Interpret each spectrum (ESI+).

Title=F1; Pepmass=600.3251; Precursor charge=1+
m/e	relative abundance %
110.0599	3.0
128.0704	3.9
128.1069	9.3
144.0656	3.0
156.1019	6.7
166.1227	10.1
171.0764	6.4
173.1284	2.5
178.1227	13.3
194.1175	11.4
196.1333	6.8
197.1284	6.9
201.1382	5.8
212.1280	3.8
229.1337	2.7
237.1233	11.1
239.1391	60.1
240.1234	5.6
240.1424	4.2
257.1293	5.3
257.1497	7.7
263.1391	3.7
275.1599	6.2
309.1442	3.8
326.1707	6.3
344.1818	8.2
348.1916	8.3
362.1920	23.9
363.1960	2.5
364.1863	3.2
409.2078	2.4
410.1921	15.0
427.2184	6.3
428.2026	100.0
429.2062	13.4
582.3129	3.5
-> Fragments with one fitting formula: 171.0764 C7H11N2O3+, 166.1227 C10H16NO+, 156.1019 C8H14NO2+, 128.1069 C7H14NO+. Candidate ion formulas, none certain: C30H47N3NaO8+ (100% of fragment height); C27H46N5O10+ (100% of fragment height). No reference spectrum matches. Elutes at 197 s.

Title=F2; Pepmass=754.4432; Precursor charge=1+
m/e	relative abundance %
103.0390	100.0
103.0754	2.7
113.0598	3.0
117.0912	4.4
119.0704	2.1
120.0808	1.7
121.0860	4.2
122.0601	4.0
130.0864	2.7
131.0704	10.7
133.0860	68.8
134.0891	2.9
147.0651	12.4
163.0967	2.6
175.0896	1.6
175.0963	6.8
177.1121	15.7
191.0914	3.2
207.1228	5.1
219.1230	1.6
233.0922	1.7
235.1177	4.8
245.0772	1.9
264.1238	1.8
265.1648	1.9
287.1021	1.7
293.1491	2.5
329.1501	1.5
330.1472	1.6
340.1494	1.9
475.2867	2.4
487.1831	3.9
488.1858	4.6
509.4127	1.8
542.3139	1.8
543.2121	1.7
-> Ion C32H68NO18+, likely [M+NH4]+ of C32H64O18; structure open. Confidence 0.86. Elutes at 200 s.
Assigned peaks: 103.0390 C4H7O3+; 117.0912 C6H13O2+; 121.0860 C5H13O3+; 131.0704 C6H11O3+; 133.0860 C6H13O3+; 147.0651 C6H11O4+; 175.0963 C8H15O4+; 177.1121 C8H17O4+; 207.1228 C9H19O5+; 235.1177 C10H19O6+

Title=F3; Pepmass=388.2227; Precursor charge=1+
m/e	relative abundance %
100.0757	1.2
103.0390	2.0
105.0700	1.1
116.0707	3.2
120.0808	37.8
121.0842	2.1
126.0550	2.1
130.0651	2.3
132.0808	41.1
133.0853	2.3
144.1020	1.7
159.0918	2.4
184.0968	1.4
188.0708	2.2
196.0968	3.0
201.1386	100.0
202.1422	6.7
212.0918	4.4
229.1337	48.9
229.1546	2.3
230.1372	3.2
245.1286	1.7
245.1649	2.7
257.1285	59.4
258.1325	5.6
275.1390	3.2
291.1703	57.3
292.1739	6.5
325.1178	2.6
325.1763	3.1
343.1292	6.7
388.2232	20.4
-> Ion C21H30N3O4+, likely [M+H]+ of C21H29N3O4; structure open. Likely class: Carboxylic acids and derivatives. Confidence 0.87. Elutes at 200 s.
Assigned peaks: 120.0808 C8H10N+; 132.0808 C9H10N+; 201.1386 C13H17N2+; 212.0918 C10H14NO4+; 229.1337 C14H17N2O+; 257.1285 C15H17N2O2+; 291.1703 C16H23N2O3+ (loss of C5H7NO); 388.2232 C21H30N3O4+ (precursor)

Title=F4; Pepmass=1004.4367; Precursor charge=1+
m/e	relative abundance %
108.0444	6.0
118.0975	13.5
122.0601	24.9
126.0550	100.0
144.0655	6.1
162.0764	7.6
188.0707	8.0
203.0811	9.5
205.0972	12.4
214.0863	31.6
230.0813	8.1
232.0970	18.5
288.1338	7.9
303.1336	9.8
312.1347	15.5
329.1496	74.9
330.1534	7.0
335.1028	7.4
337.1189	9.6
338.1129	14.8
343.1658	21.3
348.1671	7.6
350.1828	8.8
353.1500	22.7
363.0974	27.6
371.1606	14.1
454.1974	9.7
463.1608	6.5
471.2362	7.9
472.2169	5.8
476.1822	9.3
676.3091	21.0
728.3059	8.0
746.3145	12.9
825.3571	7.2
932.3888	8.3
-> Fragments with one fitting formula: 162.0764 C6H12NO4+, 144.0655 C6H10NO3+, 126.0550 C6H8NO2+, 122.0601 C7H8NO+, 118.0975 C4H12N3O+, 108.0444 C6H6NO+. Formula: undetermined. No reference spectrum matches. Elutes at 201 s.

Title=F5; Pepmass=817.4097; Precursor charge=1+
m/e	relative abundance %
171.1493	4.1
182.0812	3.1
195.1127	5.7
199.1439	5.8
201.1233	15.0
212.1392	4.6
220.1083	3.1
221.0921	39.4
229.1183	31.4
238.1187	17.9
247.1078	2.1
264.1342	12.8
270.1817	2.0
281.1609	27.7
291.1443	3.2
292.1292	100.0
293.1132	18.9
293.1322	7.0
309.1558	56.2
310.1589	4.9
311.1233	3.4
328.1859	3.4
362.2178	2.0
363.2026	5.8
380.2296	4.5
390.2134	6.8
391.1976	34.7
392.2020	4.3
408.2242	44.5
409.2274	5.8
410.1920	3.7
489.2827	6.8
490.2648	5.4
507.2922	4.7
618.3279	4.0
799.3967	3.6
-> Best ion formula, uncertain: C38H57N8O12+. Confidence 0.72. Elutes at 201 s.
Assigned peaks: 171.1493 C9H19N2O+; 195.1127 C10H15N2O2+; 199.1439 C10H19N2O2+; 201.1233 C9H17N2O3+; 212.1392 C10H18N3O2+; 221.0921 C11H13N2O3+; 229.1183 C10H17N2O4+; 238.1187 C11H16N3O3+; 264.1342 C13H18N3O3+; 281.1609 C13H21N4O3+; 292.1292 C14H18N3O4+; 293.1132 C14H17N2O5+

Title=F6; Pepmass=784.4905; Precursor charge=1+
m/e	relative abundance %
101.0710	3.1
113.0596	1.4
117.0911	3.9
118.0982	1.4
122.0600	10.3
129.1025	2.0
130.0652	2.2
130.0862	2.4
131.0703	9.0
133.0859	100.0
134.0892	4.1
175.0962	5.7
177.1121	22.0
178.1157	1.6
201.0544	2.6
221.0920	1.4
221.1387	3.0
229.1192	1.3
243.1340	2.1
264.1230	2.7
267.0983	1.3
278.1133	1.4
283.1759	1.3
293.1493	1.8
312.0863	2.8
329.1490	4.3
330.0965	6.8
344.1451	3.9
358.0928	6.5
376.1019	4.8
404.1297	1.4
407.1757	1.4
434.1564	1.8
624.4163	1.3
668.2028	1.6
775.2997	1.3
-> [M+NH4]+ of C34H70O18; best candidate, uncertain: HO-PEG17-OH, OCCOCCOCCOCCOCCOCCOCCOCCOCCOCCOCCOCCOCCOCCOCCOCCOCCO. Confidence 0.54. Elutes at 201 s.
Assigned peaks: 131.0703 C6H11O3+; 133.0859 C6H13O3+; 175.0962 C8H15O4+; 177.1121 C8H17O4+; 330.0965 C17H16NO6+
Possible structures for C34H70O18 [M+NH4]+ (probability): HO-PEG17-OH, OCCOCCOCCOCCOCCOCCOCCOCCOCCOCCOCCOCCOCCOCCOCCOCCOCCO 54%; something else 46%

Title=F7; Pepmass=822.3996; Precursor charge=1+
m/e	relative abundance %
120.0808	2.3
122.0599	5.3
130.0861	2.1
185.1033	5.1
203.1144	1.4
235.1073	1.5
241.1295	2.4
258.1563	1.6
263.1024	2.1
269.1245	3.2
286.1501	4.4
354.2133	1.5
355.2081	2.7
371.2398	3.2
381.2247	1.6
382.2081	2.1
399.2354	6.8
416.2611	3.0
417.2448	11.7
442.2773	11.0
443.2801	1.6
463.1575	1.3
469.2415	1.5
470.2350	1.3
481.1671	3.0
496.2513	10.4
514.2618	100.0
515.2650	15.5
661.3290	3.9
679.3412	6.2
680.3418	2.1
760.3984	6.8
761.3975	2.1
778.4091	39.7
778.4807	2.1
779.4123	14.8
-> Best ion formula, uncertain: C38H58N7O11S+. The selected precursor is its M+2 isotope peak. Confidence 0.51. Elutes at 203 s.

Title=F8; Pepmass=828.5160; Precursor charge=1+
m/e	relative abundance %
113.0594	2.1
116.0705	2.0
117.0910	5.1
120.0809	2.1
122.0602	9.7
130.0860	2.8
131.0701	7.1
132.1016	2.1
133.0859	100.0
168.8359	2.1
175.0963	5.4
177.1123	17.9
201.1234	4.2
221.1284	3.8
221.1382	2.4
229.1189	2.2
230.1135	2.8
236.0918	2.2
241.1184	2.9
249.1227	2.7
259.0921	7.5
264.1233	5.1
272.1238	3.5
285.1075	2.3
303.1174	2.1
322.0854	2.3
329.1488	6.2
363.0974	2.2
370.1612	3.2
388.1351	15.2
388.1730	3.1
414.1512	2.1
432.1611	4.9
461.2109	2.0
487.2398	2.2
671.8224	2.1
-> Best ion formula, uncertain: C36H78NO19+. Confidence 0.74. Elutes at 206 s.
Assigned peaks: 117.0910 C6H13O2+; 131.0701 C6H11O3+; 133.0859 C6H13O3+; 175.0963 C8H15O4+; 177.1123 C8H17O4+; 264.1233 C14H18NO4+
Possible structures for C36H74O19 [M+NH4]+ (probability): OCCOCCOCCOCCOCCOCCOCCOCCOCCOCCOCCOCCOCCOCCOCCOCCOCCOCCO 30%; something else 70%

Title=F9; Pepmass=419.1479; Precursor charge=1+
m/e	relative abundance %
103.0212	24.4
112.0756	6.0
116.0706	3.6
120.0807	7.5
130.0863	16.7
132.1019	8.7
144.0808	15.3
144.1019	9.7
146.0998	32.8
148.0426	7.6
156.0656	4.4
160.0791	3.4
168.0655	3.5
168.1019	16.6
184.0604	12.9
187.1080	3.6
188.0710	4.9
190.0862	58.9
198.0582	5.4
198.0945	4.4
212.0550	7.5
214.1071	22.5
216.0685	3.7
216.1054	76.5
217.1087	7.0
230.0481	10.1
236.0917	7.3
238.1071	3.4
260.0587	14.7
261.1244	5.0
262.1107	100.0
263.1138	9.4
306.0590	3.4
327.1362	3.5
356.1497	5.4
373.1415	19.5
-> Mass differences fit CH2O2 to 373.1415. Candidate ion formulas, none certain: C17H27N2O8S+ (95% of fragment height). The first would be C17H26N2O8S as [M+H]+. If C17H27N2O8S+: fragments: 262.1107 C11H20NO4S+, 261.1244 C14H17N2O3+, 260.0587 C10H14NO5S+, 236.0917 C12H14NO4+, 230.0481 C9H12NO4S+, 216.1054 C10H18NO2S+, 214.1071 C10H16NO4+, 212.0550 C9H10NO5+, 198.0945 C10H16NOS+, 198.0582 C9H12NO2S+, 190.0862 C11H12NO2+, 188.0710 C11H10NO2+, 184.0604 C8H10NO4+, 168.1019 C9H14NO2+, 156.0656 C7H10NO3+, 148.0426 C5H10NO2S+, 146.0998 C7H16NS+, 144.1019 C7H14NO2+, 144.0808 C10H10N+, 132.1019 C6H14NO2+, 130.0863 C6H12NO2+, 120.0807 C8H10N+, 112.0756 C6H10NO+, 103.0212 C4H7OS+. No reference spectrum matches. Elutes at 208 s.

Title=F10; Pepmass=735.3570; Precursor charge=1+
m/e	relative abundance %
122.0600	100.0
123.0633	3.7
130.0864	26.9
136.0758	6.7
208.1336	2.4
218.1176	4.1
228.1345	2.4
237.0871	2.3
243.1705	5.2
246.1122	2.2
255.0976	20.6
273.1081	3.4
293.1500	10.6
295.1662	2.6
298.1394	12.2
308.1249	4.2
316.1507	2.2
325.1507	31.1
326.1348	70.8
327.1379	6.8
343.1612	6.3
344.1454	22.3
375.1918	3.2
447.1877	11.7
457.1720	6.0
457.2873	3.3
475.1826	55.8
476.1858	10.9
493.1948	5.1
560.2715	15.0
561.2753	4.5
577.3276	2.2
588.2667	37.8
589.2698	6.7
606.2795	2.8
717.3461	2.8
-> Fragments with one fitting formula: 136.0758 C8H10NO+, 130.0864 C6H12NO2+, 122.0600 C7H8NO+. Formula: undetermined. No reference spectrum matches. Elutes at 208 s.

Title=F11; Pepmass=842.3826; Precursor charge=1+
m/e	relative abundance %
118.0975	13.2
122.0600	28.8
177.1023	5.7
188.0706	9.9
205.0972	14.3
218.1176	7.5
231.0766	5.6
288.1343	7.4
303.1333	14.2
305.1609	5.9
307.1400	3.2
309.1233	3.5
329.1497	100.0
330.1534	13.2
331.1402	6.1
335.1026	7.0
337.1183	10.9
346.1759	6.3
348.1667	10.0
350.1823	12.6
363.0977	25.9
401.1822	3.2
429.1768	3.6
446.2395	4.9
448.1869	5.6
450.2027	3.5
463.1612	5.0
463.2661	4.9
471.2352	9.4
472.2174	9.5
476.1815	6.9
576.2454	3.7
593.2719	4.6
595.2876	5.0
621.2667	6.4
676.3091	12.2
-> Fragments with one fitting formula: 122.0600 C7H8NO+, 118.0975 C4H12N3O+. Formula: undetermined. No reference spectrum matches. Elutes at 209 s.

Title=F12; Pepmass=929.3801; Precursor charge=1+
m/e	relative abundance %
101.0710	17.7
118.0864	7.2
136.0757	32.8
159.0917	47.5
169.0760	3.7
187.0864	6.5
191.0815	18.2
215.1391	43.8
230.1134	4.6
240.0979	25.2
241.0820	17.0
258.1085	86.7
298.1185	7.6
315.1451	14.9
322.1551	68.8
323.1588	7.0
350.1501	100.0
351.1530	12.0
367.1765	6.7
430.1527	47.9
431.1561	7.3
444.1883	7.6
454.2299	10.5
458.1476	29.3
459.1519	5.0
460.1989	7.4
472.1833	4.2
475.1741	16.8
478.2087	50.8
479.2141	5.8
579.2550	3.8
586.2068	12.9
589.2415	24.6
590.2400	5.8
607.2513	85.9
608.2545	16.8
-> Fragments with one fitting formula: 159.0917 C10H11N2+, 136.0757 C8H10NO+, 118.0864 C5H12NO2+, 101.0710 C4H9N2O+. Commonly read as 159.0917 (tryptophan immonium), 136.0757 (tyrosine immonium), though other structures fit. Formula: undetermined. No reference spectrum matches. Elutes at 209 s.

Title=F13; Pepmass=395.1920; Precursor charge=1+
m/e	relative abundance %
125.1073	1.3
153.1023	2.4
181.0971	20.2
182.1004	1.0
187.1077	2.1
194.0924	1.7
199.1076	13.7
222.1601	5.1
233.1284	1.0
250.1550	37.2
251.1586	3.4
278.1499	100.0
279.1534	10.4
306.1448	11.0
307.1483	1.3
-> Ion C18H27N4O6+, likely [M+H]+ of C18H26N4O6; structure open. Confidence 0.77. Elutes at 212 s.
Assigned peaks: 181.0971 C9H13N2O2+; 199.1076 C9H15N2O3+; 222.1601 C12H20N3O+; 250.1550 C13H20N3O2+; 278.1499 C14H20N3O3+; 306.1448 C15H20N3O4+ (loss of C3H7NO2)

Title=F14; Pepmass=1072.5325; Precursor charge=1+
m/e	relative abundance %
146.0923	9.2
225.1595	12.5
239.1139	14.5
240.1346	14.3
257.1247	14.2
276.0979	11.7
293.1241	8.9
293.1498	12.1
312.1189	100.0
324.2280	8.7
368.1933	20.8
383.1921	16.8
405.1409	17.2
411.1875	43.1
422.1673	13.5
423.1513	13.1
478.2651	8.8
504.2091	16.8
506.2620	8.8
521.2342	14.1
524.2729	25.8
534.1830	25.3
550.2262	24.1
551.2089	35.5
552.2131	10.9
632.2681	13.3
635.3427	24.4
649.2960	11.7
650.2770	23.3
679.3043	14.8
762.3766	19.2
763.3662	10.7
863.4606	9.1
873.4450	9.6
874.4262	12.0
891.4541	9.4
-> Fragments with one fitting formula: 146.0923 C5H12N3O2+. Formula: undetermined. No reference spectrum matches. Elutes at 213 s.

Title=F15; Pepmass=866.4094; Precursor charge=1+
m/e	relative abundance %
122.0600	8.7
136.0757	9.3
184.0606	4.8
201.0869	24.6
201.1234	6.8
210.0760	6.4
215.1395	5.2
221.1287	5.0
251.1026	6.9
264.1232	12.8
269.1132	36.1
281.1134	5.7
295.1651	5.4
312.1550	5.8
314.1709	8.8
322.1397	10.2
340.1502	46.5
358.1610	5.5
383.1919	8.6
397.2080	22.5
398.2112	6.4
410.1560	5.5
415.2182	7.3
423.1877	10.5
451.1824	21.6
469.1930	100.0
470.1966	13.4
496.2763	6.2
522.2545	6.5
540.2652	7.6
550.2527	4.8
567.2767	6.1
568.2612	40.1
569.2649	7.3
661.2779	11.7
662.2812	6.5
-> Fragments with one fitting formula: 136.0757 C8H10NO+, 122.0600 C7H8NO+. Formula: undetermined. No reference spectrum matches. Elutes at 214 s.

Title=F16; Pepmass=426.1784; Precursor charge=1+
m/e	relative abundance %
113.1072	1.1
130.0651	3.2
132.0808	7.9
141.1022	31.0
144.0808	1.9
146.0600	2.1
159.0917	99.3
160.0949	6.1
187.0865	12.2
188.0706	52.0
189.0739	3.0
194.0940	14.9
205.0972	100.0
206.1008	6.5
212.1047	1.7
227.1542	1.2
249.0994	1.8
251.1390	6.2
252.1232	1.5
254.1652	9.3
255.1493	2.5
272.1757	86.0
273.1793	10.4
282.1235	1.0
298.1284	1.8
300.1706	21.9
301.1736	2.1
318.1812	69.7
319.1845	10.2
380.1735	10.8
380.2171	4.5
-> Tentatively CCOP(=O)(O)NC(CC(C)C)C(=O)NC(Cc1c[nH]c2ccccc12)C(=O)O or a related isomer (C19H28N3O6P, [M+H]+). Confidence 0.51. Elutes at 215 s.
Assigned peaks: 132.0808 C9H10N+; 141.1022 C7H13N2O+; 159.0917 C10H11N2+; 187.0865 C11H11N2O+; 188.0706 C11H10NO2+; 194.0940 C7H17NO3P+; 205.0972 C11H13N2O2+; 251.1390 C13H19N2O3+; 254.1652 C16H20N3+; 272.1757 C16H22N3O+; 300.1706 C17H22N3O2+; 318.1812 C17H24N3O3+; 380.1735 C18H27N3O4P+ (loss of CH2O2)
Possible structures for C19H28N3O6P [M+H]+ (probability): CCOP(=O)(O)NC(CC(C)C)C(=O)NC(Cc1c[nH]c2ccccc12)C(=O)O 35%; something else 65%

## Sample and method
Organism or sample type: Tumebacillus sp. BK434
Mass spectrometer: Q Exactive
Strain: Tumebacillus sp. BK434
Medium: R2A
Method: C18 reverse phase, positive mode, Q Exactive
Material: culture supernatant
Extract: methanol-water (1:1)
Title: Populus trees 153 microbial isolates
Tags: Populus tree, Plant-microbiome
